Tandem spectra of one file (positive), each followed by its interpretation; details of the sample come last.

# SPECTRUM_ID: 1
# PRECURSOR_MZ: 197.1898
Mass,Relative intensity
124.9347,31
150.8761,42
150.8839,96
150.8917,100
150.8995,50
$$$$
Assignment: Tentative composition C13H25O+. Much of the strong signal is not assigned to this ion. Retention time: 8.9 min.

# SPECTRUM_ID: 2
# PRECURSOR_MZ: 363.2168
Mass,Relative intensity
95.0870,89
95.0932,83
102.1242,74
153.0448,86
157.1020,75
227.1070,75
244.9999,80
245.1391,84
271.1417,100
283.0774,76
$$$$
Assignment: Tentative composition C21H31O5+. Much of the strong signal is not assigned to this ion. Retention time: 5.8 min.

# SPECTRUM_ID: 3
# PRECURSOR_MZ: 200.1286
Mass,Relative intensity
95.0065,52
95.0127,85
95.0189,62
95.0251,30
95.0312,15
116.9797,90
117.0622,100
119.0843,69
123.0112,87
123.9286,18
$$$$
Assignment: Tentative composition C10H18NO3+. Much of the strong signal is not assigned to this ion. Retention time: 7.5 min.

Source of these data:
Organism listed for the study: Fungi
Mass spectrometer: micrOTOF
Study design: Crude extracts of fungal strains isolated from the root endosphere of various plant species across Europe were profiled by UPLC-HR-ESI-MS/MS for chemotaxonomy. Each run is a different strain grown in pure culture, so there is no designed comparison between conditions.
Preparation in this study: Crude extracts of fungal pure cultures analysed by UPLC-HR-ESI-MS/MS on a micrOTOF instrument.
Method: UPLC-HR-ESI-MS/MS micrOTOF
Material: crude extract of pure culture
Setting: root endosphere of plants, Europe
Title: Metabolomics-based chemotaxonomy of root endophytic fungi - UPLC-HR-ESI-MS/MS dataset
